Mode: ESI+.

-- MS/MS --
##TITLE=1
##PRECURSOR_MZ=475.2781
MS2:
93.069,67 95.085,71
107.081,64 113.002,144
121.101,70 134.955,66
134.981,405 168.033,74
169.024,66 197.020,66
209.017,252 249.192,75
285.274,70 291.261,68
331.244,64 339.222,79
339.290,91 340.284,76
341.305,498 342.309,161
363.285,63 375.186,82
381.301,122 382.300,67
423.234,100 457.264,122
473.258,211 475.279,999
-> [M+Na]+ of C22H45O7P; a weak lead is CCCCCCCCCCCCCCCCCC(=O)OCC(O)COP(=O)(O)OC or something close to it. Elutes at 10.7 min.
Annotated peaks: 95.085 = C7H11+; 121.101 = C9H13+; 134.981 = CH5NaO4P+; 209.017 = C4H11NaO6P+; 341.305 = C21H41O3+; 363.285 = C21H40NaO3+; 375.186 = C16H33NaO6P+; 457.264 = C22H43NaO6P+ loss of H2O; 475.279 = C22H45NaO7P+ precursor
Possible structures for C22H45O7P [M+Na]+ (probability): CCCCCCCCCCCCCCCCCC(=O)OCC(O)COP(=O)(O)OC, p=0.67; other, p=0.33

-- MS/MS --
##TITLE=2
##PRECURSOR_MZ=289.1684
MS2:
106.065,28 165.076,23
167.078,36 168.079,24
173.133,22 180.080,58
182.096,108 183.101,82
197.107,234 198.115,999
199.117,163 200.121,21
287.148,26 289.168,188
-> [M+H]+ of C20H20N2; best candidate, uncertain: DTPD, Cc1ccccc1Nc1ccc(Nc2ccccc2C)cc1. Likely class: Benzene and substituted derivatives. Elutes at 9.9 min.
Annotated peaks: 180.080 = C13H10N+; 182.096 = C13H12N+; 197.107 = C13H13N2+ loss of C7H8; 289.168 = C20H21N2+ precursor
Possible structures for C20H20N2 [M+H]+ (probability): DTPD, Cc1ccccc1Nc1ccc(Nc2ccccc2C)cc1, p=0.67; 1-N,4-N-bis(4-methylphenyl)benzene-1,4-diamine, Cc1ccc(Nc2ccc(Nc3ccc(C)cc3)cc2)cc1, p=0.08; 1-N,4-N-bis(3-methylphenyl)benzene-1,4-diamine, Cc1cccc(Nc2ccc(Nc3cccc(C)c3)cc2)c1, p=0.03; other, p=0.22

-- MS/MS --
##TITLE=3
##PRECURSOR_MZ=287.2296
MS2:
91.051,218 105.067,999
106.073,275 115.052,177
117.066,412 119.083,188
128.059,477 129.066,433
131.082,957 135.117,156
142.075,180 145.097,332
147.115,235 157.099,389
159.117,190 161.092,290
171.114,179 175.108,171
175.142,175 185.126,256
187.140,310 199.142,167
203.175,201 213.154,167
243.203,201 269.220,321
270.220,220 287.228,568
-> Precursor loses H2O to 269.220. Candidate ion formulas, none certain: C15H31N2O3+ (score 0.62, explains 82%). Top candidate: [M+H]+ of C15H30N2O3. Under C15H31N2O3+: main product ions: 269.220 C15H29N2O2+, 203.175 C10H23N2O2+, 199.142 C10H19N2O2+, 185.126 C9H17N2O2+, 175.108 C7H15N2O3+, 161.092 C6H13N2O3+, 159.117 C12H15+, 147.115 C11H15+, 145.097 C6H13N2O2+, 135.117 C10H15+, 131.082 C5H11N2O2+, 129.066 C5H9N2O2+, 119.083 C4H11N2O2+, 117.066 C4H9N2O2+, 115.052 C4H7N2O2+, 105.067 C3H9N2O2+, 91.051 C2H7N2O2+. Elutes at 10.9 min.

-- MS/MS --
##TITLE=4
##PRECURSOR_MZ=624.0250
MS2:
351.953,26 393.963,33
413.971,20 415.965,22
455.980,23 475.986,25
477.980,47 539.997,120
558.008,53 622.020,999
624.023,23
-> Reads as inorganic or metal-containing ion. This scan alone may not settle the call. Elutes at 11.1 min.

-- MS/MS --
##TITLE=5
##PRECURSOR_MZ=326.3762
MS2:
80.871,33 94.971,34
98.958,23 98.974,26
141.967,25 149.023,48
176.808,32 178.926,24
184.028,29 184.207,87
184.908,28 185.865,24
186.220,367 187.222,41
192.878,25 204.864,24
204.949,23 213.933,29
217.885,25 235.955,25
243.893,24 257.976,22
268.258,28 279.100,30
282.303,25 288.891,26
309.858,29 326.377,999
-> [M]+ of C22H48N; a weak lead is Didecyl-dimethylammonium, CCCCCCCCCC[N+](C)(C)CCCCCCCCCC or something close to it. Elutes at 10.1 min.
Annotated peaks: 184.207 = C12H26N+; 186.220 = C12H28N+; 326.377 = C22H48N+ precursor
Possible structures for C22H48N [M]+ (probability): Didecyl-dimethylammonium, CCCCCCCCCC[N+](C)(C)CCCCCCCCCC, p=0.58; other, p=0.42

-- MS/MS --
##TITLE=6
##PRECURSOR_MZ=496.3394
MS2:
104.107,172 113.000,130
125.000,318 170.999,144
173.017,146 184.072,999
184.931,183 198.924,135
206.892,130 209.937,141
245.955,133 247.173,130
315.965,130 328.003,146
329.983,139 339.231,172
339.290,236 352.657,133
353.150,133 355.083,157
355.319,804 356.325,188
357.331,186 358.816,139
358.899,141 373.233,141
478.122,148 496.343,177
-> Tentative composition C24H51NO7P+. Elutes at 9.8 min.

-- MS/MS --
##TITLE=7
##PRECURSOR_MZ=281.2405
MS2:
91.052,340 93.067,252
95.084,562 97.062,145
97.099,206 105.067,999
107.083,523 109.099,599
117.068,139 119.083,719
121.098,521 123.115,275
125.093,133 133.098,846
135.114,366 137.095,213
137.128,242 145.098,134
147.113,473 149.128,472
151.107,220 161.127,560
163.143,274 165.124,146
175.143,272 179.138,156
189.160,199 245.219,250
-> Precursor loses 2 H2O to 245.219. Elutes at 11.0 min.

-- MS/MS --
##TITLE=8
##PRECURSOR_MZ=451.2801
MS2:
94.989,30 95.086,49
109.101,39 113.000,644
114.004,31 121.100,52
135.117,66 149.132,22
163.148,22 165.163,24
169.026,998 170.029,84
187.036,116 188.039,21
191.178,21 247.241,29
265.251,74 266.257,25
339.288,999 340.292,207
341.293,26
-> [M+H]+ of C22H43O7P; a weak lead is CCCCCCCCC=CCCCCCCCC(=O)OCC(O)COP(=O)(O)OC or something close to it. Likely class: Glycerophospholipids. Elutes at 10.1 min.
Annotated peaks: 95.086 = C7H11+; 113.000 = CH6O4P+; 121.100 = C9H13+; 135.117 = C10H15+; 169.026 = C4H10O5P+; 187.036 = C4H12O6P+; 265.251 = C18H33O+; 339.288 = C21H39O3+
Possible structures for C22H43O7P [M+H]+ (probability): CCCCCCCCC=CCCCCCCCC(=O)OCC(O)COP(=O)(O)OC, p=0.52; CCCCCCCCC=CCCCCCCCC(=O)OC(CO)COP(=O)(O)OC, p=0.08; other, p=0.40

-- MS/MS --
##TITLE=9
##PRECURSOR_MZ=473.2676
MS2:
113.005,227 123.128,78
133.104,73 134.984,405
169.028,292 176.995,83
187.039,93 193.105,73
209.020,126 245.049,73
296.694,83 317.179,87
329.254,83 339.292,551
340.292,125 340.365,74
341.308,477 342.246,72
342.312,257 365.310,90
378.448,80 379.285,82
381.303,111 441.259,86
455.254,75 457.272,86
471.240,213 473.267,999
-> Tentative composition C22H43NaO7P+. This scan alone may not settle the call. Elutes at 10.4 min.

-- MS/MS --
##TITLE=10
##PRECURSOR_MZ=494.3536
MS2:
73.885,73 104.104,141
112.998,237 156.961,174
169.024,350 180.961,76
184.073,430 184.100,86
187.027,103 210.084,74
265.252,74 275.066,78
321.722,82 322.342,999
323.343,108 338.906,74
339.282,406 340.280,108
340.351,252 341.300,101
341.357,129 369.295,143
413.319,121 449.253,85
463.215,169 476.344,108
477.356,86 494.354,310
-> Tentative composition C25H53NO6P+. This scan alone may not settle the call. Elutes at 10.4 min.

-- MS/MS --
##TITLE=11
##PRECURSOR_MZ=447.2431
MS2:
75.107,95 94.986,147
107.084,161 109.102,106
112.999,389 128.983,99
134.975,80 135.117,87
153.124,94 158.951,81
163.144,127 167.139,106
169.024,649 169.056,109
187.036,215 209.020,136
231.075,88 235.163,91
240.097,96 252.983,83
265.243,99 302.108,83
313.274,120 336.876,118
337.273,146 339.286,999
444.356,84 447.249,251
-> Small ions: 135.117 C10H15+, 109.102 C8H13+. Elutes at 10.3 min.

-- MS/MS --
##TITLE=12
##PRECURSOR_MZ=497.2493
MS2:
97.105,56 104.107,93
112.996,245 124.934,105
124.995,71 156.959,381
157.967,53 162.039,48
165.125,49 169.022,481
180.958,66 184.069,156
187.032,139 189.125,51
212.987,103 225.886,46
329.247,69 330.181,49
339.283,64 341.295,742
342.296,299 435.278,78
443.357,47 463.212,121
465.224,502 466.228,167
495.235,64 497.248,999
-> Precursor loses CH4O to 465.224. Small ions: 104.107 C5H14NO+. Candidate ion formulas, none certain: C25H41N2O4S2+ (score 0.09, explains 85%). Elutes at 11.0 min.

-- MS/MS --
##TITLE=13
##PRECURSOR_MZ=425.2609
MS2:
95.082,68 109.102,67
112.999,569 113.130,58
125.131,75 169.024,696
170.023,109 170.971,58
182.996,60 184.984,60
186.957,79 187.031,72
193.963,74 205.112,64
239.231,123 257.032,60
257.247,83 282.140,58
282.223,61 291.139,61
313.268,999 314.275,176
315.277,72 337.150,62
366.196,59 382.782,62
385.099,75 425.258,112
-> Tentative composition C20H42O7P+. This scan alone may not settle the call. Elutes at 10.2 min.
Annotated peaks: 109.102 = C8H13+; 112.999 = CH6O4P+; 125.131 = C9H17+; 169.024 = C4H10O5P+; 184.984 = C3H6O7P+; 257.247 = C16H33O2+
Possible structures for C20H41O7P [M+H]+ (probability): CCCCCCCCCCCCCCCC(=O)OCC(O)COP(=O)(O)OC, p=0.32; other, p=0.68

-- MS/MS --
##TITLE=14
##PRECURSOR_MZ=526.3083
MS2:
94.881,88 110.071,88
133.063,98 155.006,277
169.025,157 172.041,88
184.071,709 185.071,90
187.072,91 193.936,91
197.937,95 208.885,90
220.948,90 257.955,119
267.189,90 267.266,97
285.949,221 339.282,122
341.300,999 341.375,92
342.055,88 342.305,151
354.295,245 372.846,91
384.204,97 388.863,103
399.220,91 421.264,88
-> Tentative composition C24H49NO9P+. Elutes at 10.3 min.

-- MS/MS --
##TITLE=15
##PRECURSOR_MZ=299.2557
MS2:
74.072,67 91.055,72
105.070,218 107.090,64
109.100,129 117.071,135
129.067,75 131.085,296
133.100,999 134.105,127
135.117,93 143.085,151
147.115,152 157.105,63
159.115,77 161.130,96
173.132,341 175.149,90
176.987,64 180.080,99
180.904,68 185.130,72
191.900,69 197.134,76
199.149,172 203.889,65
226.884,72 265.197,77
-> Tentative composition C18H35O3+. This scan alone may not settle the call. Elutes at 9.8 min.
Annotated peaks: 91.055 = C7H7+; 105.070 = C8H9+; 109.100 = C8H13+; 117.071 = C9H9+; 131.085 = C10H11+; 133.100 = C10H13+; 135.117 = C10H15+; 159.115 = C12H15+

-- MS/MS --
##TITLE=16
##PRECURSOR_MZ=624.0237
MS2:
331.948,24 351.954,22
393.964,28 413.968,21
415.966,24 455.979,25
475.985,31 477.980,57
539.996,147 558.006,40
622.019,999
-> Reads as inorganic or metal-containing ion. This scan alone may not settle the call. Elutes at 10.5 min.

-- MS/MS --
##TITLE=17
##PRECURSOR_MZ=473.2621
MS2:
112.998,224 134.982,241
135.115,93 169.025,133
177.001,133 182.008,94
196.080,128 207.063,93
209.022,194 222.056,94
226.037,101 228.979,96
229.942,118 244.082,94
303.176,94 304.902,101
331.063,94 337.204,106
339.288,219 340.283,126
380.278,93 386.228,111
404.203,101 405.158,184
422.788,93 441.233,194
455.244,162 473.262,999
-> Composition C22H43NaO7P+; not identified further. This scan alone may not settle the call. Elutes at 9.8 min.

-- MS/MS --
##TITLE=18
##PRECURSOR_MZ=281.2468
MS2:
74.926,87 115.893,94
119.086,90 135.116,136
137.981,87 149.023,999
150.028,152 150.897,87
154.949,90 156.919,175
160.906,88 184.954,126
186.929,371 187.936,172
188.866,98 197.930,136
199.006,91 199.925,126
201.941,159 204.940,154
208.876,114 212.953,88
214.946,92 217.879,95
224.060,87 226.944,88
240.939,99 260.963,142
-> Tentative composition C18H33O2+. This scan alone may not settle the call. Much of the strong signal is not assigned to this ion. Elutes at 9.9 min.

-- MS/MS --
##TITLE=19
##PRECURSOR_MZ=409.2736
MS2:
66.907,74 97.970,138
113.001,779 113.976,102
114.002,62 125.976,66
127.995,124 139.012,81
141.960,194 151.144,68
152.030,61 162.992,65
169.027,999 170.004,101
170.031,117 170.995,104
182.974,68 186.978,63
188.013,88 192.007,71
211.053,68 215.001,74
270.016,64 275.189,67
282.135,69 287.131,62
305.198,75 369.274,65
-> Small ions: 139.012 C5H3N2O3+. Elutes at 10.4 min.

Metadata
Source: Homo sapiens
Mass spectrometer: maXis
Study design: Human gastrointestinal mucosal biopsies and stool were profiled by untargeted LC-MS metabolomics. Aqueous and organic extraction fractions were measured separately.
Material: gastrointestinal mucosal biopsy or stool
Method: aqueous extract, maXis
Dataset: Human dataset
Keywords: Human, Gastrointestinal tract
Repository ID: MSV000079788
